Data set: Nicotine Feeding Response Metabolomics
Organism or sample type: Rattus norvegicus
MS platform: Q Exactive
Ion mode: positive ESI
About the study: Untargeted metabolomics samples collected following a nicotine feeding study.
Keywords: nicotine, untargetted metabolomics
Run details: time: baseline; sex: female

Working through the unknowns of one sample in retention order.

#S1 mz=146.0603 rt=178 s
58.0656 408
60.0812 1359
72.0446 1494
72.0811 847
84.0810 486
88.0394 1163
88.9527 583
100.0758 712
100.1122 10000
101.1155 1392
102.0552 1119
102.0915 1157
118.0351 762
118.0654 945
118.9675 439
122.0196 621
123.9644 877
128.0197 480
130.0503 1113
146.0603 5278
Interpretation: The ion is C9H8NO+. Possibly formed in the source. Much of the strong signal is not assigned to this ion.

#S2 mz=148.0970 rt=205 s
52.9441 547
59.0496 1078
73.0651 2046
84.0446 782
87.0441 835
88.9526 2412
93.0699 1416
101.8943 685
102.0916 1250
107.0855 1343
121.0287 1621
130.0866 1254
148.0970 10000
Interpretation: The ion is C6H14NO3+.

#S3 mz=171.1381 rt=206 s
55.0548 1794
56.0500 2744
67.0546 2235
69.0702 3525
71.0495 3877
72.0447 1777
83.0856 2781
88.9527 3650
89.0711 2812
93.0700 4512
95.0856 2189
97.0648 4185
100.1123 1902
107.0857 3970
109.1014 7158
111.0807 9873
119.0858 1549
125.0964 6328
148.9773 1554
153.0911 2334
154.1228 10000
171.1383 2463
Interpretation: Ion C10H19O2+, likely [M+H]+ of C10H18O2; structure open. (p = 0.93).
Peak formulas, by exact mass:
  55.0548 C4H7+
  67.0546 C5H7+
  69.0702 C5H9+
  71.0495 C4H7O+
  83.0856 C6H11+ loss of C4H8O2
  93.0700 C7H9+ loss of C3H10O2
  95.0856 C7H11+ loss of C3H8O2
  97.0648 C6H9O+ loss of C4H10O
  107.0857 C8H11+ loss of C2H8O2
  109.1014 C8H13+ loss of C2H6O2
  111.0807 C7H11O+ loss of C3H8O
  119.0858 C9H11+ loss of CH8O2
  125.0964 C8H13O+ loss of C2H6O
  171.1383 precursor

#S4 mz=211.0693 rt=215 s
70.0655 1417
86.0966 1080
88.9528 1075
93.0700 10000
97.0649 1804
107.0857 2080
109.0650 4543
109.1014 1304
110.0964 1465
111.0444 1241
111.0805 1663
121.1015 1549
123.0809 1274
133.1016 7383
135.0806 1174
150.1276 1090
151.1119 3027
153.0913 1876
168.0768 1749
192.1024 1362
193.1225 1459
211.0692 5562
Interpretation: Best ion formula, uncertain: C7H12N2NaO4+. Another ion of the same compound would help confirm this.

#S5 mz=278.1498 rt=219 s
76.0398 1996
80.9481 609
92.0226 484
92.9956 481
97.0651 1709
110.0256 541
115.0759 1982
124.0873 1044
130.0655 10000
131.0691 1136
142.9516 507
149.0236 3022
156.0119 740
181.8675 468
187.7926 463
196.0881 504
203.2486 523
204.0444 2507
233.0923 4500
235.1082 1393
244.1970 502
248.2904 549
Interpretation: Ion C14H20N3O3+, likely [M+NH4]+ of C14H16N2O3; structure open. (p = 0.79).
Possible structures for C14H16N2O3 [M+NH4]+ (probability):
  ethyl 2-[[2-(1H-indol-3-yl)acetyl]amino]acetate, CCOC(=O)CNC(=O)Cc1c[nH]c2ccccc12, p=18%
  other, p=82%
Peak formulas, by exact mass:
  76.0398 C2H6NO2+
  97.0651 C6H9O+
  115.0759 C6H11O2+
  124.0873 C6H10N3+
  130.0655 C9H8N+
  149.0236 C8H5O3+
  196.0881 C12H10N3+ loss of C2H10O3
  233.0923 C12H13N2O3+ loss of C2H7N
  235.1082 C12H15N2O3+ loss of C2H5N

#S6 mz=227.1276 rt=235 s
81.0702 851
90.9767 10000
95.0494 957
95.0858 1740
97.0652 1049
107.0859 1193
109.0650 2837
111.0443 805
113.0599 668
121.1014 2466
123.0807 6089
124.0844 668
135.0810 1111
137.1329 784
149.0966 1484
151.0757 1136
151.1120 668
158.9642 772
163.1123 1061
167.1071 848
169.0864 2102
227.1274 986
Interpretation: Ion C12H19O4+, likely [M+H]+ of C12H18O4; structure open. (p = 0.80).
Peak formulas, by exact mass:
  81.0702 C6H9+
  95.0494 C6H7O+
  95.0858 C7H11+
  97.0652 C6H9O+
  107.0859 C8H11+
  109.0650 C7H9O+
  111.0443 C6H7O2+
  113.0599 C6H9O2+
  121.1014 C9H13+
  123.0807 C8H11O+
  135.0810 C9H11O+ loss of C3H8O3
  137.1329 C10H17+ loss of C2H2O4
  149.0966 C10H13O+ loss of C2H6O3
  151.0757 C9H11O2+ loss of C3H8O2
  151.1120 C10H15O+ loss of C2H4O3
  163.1123 C11H15O+ loss of CH2O2 + H2O
  167.1071 C10H15O2+ loss of C2H4O2
  169.0864 C9H13O3+ loss of C3H6O
  227.1274 precursor

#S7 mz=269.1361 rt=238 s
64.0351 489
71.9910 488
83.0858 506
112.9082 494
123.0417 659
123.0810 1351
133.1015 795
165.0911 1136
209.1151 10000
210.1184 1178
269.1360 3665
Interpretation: Best ion formula, uncertain: C12H22NaO5+. (p = 0.81).
Peak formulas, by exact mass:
  83.0858 C6H11+
  123.0417 C5H8NaO2+
  123.0810 C8H11O+
  133.1015 C10H13+
  165.0911 C10H13O2+
  209.1151 C10H18NaO3+ loss of C2H4O2
  269.1360 precursor

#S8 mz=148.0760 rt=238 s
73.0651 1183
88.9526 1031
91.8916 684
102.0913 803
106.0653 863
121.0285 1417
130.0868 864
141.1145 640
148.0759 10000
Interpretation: Ion C9H10NO+, likely [M+H]+ of C9H9NO; structure open.

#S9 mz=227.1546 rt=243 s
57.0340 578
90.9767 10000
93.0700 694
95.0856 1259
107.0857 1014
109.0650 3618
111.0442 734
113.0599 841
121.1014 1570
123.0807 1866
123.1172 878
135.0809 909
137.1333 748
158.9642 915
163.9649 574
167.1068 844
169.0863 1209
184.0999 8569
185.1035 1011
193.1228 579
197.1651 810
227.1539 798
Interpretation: The ion is C15H19N2+. Much of the strong signal is not assigned to this ion.

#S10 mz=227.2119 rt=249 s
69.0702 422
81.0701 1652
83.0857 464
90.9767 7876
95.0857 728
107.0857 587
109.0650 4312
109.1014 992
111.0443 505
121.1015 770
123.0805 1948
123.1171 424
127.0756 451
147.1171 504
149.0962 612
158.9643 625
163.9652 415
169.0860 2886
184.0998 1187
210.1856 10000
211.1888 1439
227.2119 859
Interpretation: Best ion formula, uncertain: C13H27N2O+. (p = 0.79).
Peak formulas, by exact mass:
  69.0702 C5H9+
  81.0701 C6H9+
  83.0857 C6H11+
  95.0857 C7H11+
  107.0857 C8H11+
  109.0650 C7H9O+
  109.1014 C8H13+
  121.1015 C9H13+
  123.0805 C8H11O+
  123.1171 C9H15+
  210.1856 C13H24NO+ loss of NH3
  227.2119 precursor

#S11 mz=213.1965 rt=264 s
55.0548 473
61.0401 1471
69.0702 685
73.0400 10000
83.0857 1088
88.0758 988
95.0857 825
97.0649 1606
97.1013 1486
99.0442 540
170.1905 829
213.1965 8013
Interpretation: Best ion formula, uncertain: C12H25N2O+. (p = 0.63).
Possible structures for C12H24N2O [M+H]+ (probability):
  CCCCCCCCC=CCNC(N)=O (in silico), p=17%
  other, p=83%
Peak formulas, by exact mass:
  55.0548 C4H7+
  69.0702 C5H9+
  73.0400 C2H5N2O+
  83.0857 C6H11+
  88.0758 C4H10NO+
  95.0857 C7H11+
  97.0649 C6H9O+
  97.1013 C7H13+
  170.1905 C11H24N+ loss of HNCO
  213.1965 precursor

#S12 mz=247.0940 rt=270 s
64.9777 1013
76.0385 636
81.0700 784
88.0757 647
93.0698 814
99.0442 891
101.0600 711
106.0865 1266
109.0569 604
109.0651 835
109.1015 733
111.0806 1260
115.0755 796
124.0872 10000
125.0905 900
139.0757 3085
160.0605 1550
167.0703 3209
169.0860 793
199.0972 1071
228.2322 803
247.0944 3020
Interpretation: Best ion formula, uncertain: C12H16NaO4+. Another ion of the same compound would help confirm this.

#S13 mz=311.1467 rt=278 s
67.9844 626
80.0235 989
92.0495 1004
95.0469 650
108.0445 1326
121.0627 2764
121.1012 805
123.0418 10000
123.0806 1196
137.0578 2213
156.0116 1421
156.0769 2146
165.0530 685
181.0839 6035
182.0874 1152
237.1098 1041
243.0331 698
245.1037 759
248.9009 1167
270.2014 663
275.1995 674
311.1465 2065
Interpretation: Ion C14H24NaO6+, likely [M+Na]+ of C14H24O6; structure open. Another ion of the same compound would help confirm this. (p = 0.90).
Peak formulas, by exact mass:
  95.0469 C4H8NaO+
  121.0627 C6H10NaO+
  121.1012 C9H13+
  123.0418 C5H8NaO2+
  123.0806 C8H11O+
  137.0578 C6H10NaO2+
  165.0530 C7H10NaO3+
  181.0839 C8H14NaO3+
  237.1098 C11H18NaO4+ loss of C3H6O2
  311.1465 precursor

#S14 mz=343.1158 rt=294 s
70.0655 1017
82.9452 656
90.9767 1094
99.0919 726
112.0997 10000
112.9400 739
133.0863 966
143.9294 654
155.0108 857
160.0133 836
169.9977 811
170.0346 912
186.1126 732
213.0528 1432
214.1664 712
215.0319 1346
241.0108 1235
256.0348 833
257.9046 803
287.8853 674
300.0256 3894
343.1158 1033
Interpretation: By mass alone: 133.0863 C6H13O3+, 99.0919 C5H11N2+, 70.0655 C4H8N+.

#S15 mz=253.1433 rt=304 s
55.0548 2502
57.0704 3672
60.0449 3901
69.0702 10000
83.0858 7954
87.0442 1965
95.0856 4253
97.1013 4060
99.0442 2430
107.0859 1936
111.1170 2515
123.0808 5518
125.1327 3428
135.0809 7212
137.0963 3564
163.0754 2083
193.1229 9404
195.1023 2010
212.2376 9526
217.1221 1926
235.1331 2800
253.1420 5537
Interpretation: Losses from the precursor: H2O to 235.1331, 2 H2O to 217.1221, C2H4O2 to 193.1229, C6H10O4 to 107.0859. By mass alone: 137.0963 C9H13O+, 135.0809 C9H11O+, 125.1327 C9H17+, 123.0808 C8H11O+, 111.1170 C8H15+, 107.0859 C8H11+, 99.0442 C5H7O2+, 97.1013 C7H13+, 95.0856 C7H11+, 87.0442 C4H7O2+, 83.0858 C6H11+, 69.0702 C5H9+, 60.0449 C2H6NO+, 57.0704 C4H9+, 55.0548 C4H7+.

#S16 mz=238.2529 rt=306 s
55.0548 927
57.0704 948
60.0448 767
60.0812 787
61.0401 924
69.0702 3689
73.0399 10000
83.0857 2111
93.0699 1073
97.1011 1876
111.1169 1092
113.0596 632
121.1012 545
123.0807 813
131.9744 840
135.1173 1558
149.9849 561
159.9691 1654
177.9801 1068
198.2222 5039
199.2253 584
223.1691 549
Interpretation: By mass alone: 111.1169 C8H15+, 97.1011 C7H13+, 83.0857 C6H11+, 69.0702 C5H9+, 60.0812 C3H10N+, 57.0704 C4H9+, 55.0548 C4H7+.

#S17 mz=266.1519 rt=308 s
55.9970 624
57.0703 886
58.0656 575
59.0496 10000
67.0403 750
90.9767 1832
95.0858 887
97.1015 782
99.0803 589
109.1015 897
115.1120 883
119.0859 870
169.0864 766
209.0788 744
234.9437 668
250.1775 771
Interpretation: [M+K]+ of C13H25NO2; a weak lead is 13-aminotridec-8-enoic acid, NCCCCC=CCCCCCCC(=O)O or something close to it. Class: Fatty Acyls. Another ion of the same compound would help confirm this. (p = 0.62).
Peak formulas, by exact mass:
  57.0703 C4H9+
  58.0656 C3H8N+
  59.0496 C3H7O+
  95.0858 C7H11+
  97.1015 C7H13+
  99.0803 C6H11O+
  109.1015 C8H13+
  115.1120 C7H15O+
  119.0859 C9H11+

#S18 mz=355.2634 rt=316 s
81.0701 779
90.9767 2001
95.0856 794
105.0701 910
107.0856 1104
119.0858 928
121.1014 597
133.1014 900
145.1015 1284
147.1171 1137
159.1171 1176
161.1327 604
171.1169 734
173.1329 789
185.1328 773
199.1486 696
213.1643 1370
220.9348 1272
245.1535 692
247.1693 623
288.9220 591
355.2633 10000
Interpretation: Ion C24H35O2+, likely [M+H-2H2O]+ of C24H38O4; structure open. Class: Steroids and steroid derivatives. (p = 0.85).
Possible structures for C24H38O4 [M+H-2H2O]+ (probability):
  Apocholic acid, CC(CCC(=O)O)C1CCC2=C3CCC4CC(O)CCC4(C)C3CC(O)C21C, p=25%
  CC(CCC(=O)O)C1CCC2C3C(O)CC4CCC=CC4(C)C3CC(O)C12C, p=11%
  other, p=64%
Peak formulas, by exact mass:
  81.0701 C6H9+
  95.0856 C7H11+
  105.0701 C8H9+
  107.0856 C8H11+
  119.0858 C9H11+
  121.1014 C9H13+
  133.1014 C10H13+
  145.1015 C11H13+
  147.1171 C11H15+
  159.1171 C12H15+
  161.1327 C12H17+
  171.1169 C13H15+
  173.1329 C13H17+
  185.1328 C14H17+
  199.1486 C15H19+
  213.1643 C16H21+
  245.1535 C16H21O2+
  247.1693 C16H23O2+
  355.2633 precursor

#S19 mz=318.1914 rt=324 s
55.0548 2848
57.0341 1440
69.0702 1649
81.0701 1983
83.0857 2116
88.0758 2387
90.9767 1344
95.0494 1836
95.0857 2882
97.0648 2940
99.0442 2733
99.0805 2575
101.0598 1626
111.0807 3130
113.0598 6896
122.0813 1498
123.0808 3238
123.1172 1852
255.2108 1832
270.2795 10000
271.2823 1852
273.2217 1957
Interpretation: Best ion formula, uncertain: C15H28NO6+. (p = 0.76).
Peak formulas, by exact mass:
  55.0548 C4H7+
  57.0341 C3H5O+
  69.0702 C5H9+
  81.0701 C6H9+
  83.0857 C6H11+
  95.0494 C6H7O+
  95.0857 C7H11+
  97.0648 C6H9O+
  99.0442 C5H7O2+
  99.0805 C6H11O+
  101.0598 C5H9O2+
  111.0807 C7H11O+
  113.0598 C6H9O2+
  123.0808 C8H11O+
  123.1172 C9H15+

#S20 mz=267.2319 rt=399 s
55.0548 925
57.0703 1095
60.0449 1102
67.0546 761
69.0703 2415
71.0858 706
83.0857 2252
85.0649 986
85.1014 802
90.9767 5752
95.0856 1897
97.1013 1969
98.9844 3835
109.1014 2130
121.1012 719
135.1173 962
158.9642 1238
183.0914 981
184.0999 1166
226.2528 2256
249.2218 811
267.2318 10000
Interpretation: Best ion formula, uncertain: C17H31O2+. This spectrum alone may not be enough to confirm it. (p = 0.74).
Peak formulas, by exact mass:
  55.0548 C4H7+
  57.0703 C4H9+
  67.0546 C5H7+
  69.0703 C5H9+
  71.0858 C5H11+
  83.0857 C6H11+
  85.0649 C5H9O+
  85.1014 C6H13+
  95.0856 C7H11+
  97.1013 C7H13+
  109.1014 C8H13+
  121.1012 C9H13+
  135.1173 C10H15+
  249.2218 C17H29O+ loss of H2O
  267.2318 precursor

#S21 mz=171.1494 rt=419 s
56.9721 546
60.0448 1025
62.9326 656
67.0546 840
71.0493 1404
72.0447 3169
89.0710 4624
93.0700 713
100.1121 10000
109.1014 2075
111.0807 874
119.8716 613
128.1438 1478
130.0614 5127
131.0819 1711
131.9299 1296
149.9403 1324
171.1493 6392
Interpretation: Ion C9H19N2O+, likely [M+H]+ of C9H18N2O; structure open. (p = 0.86).
Possible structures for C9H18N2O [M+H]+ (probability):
  2-amino-N-cyclohexylpropanamide, CC(N)C(=O)NC1CCCCC1, p=21%
  other, p=79%
Peak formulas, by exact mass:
  60.0448 C2H6NO+
  67.0546 C5H7+
  71.0493 C4H7O+
  72.0447 C3H6NO+ loss of C6H13N
  89.0710 C3H9N2O+ loss of C6H10
  93.0700 C7H9+ loss of C2H10N2O
  100.1121 C6H14N+ loss of C3H5NO
  109.1014 C8H13+ loss of CH6N2O
  111.0807 C7H11O+ loss of C2H8N2
  128.1438 C8H18N+ loss of HNCO
  171.1493 precursor

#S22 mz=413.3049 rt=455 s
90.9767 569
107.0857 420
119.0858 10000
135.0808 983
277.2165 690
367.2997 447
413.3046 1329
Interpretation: Tentative formulas, best first: C27H41O3+ 0.89. If C27H41O3+: fragment formulas: 367.2997 C26H39O+, 277.2165 C18H29O2+, 135.0808 C9H11O+, 119.0858 C9H11+, 107.0857 C8H11+.
